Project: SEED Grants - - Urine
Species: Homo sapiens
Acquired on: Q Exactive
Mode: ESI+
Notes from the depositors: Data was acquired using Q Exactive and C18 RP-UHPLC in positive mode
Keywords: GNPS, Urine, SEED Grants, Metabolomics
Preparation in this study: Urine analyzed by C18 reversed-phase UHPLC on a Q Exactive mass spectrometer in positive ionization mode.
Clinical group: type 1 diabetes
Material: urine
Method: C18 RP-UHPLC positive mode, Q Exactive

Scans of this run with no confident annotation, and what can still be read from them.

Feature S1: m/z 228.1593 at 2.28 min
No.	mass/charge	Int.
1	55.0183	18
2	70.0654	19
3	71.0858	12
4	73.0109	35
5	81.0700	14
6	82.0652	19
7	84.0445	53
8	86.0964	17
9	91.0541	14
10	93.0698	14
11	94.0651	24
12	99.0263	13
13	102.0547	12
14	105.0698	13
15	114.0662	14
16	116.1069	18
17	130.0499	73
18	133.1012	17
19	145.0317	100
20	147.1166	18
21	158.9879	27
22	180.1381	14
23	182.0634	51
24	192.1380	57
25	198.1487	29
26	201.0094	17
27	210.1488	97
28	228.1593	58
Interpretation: Main product ions: 210.1488 C12H20NO2+, 198.1487 C11H20NO2+, 192.1380 C12H18NO+, 130.0499 C5H8NO3+, 94.0651 C6H8N+, 84.0445 C4H6NO+. Ion formula C12H22NO3+; adduct and structure open. (p = 1.00)

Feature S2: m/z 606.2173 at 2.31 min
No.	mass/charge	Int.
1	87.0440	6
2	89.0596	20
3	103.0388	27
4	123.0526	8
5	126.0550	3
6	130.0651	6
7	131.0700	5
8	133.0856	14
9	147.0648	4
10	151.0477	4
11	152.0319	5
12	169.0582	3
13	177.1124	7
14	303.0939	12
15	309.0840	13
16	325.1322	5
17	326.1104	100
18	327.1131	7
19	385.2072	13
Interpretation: Fragments with one fitting formula: 133.0856 C6H13O3+, 130.0651 C9H8N+, 103.0388 C4H7O3+, 89.0596 C4H9O2+, 87.0440 C4H7O2+. Often a marker: 89.0596 (polyethylene glycol unit); isomers are possible.

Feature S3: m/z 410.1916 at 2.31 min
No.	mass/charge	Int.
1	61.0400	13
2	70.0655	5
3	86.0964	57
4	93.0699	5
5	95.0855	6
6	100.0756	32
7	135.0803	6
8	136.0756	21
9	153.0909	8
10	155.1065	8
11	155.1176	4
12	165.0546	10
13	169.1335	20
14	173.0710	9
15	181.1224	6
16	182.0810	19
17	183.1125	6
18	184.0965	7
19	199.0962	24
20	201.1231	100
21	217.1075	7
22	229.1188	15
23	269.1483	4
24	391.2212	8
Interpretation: Tentative formulas, best first: C19H28N3O7+ 0.52. Top candidate: [M+H]+ of C19H27N3O7. If C19H28N3O7+: main product ions: 201.1231 C9H17N2O3+, 199.0962 C10H15O4+, 100.0756 C5H10NO+, 86.0964 C5H12N+.

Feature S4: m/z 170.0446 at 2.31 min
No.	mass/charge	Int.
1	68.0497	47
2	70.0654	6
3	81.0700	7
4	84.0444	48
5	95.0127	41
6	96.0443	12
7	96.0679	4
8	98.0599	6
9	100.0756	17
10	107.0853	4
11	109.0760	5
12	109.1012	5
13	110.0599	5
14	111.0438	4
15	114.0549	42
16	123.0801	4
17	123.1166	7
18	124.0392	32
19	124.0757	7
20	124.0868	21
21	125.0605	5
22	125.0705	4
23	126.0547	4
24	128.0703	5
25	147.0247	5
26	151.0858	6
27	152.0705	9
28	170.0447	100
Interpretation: Fragments: 124.0392 C6H6NO2+, 114.0549 C5H8NO2+, 96.0443 C5H6NO+, 95.0127 C5H3O2+, 84.0444 C4H6NO+, 68.0497 C4H6N+. Likely formula C7H7NO4 ([M+H]+, ion C7H8NO4+). (p = 0.77).
Possible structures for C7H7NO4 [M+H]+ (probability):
- N-(2-furoyl)glycine, O=C(O)CNC(=O)c1ccco1 14%
- none of these 86%

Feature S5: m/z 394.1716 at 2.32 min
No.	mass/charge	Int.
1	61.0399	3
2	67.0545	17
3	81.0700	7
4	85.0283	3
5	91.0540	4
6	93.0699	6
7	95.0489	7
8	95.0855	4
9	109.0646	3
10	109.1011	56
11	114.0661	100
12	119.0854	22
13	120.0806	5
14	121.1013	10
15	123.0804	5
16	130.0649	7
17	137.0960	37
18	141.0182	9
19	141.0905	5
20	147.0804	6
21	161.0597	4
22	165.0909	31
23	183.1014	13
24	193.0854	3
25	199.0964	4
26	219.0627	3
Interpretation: Fragments: 183.1014 C10H15O3+, 165.0909 C10H13O2+, 137.0960 C9H13O+, 119.0854 C9H11+, 109.1011 C8H13+, 67.0545 C5H7+. Likely formula C16H24O10 ([M+NH4]+, ion C16H28NO10+). (p = 0.96)

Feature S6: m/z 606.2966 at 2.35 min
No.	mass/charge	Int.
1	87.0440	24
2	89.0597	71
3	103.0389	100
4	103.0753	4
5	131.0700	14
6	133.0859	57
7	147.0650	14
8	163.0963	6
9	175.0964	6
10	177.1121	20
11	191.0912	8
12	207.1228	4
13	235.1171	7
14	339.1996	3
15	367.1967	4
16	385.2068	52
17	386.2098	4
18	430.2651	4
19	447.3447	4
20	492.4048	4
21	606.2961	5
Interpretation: Tentative formulas, best first: C24H48NO16+ 0.56. Top candidate: [M+NH4]+ of C24H44O16. If C24H48NO16+: fragment formulas: 385.2068 C16H33O10+, 177.1121 C8H17O4+, 133.0859 C6H13O3+, 103.0389 C4H7O3+, 89.0597 C4H9O2+, 87.0440 C4H7O2+.

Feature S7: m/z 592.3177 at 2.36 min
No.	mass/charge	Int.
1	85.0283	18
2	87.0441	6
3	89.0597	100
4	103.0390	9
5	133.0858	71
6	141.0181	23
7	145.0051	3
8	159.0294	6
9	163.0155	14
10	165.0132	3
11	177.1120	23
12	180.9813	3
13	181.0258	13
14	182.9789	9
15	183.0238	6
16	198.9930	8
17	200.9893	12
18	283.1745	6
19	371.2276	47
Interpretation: Peaks explained: 133.0858 C6H13O3+, 89.0597 C4H9O2+. Ion formula probably C24H50NO15+. (p = 0.64)

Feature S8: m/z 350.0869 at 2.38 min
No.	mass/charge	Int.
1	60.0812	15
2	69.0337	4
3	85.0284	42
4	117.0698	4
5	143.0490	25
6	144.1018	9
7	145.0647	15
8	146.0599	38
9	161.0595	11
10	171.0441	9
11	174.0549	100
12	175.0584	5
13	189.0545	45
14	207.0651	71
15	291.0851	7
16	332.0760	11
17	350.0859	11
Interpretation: Likely formula C16H15NO8 ([M+H]+, ion C16H16NO8+). This scan alone may not settle the call. (p = 0.88)
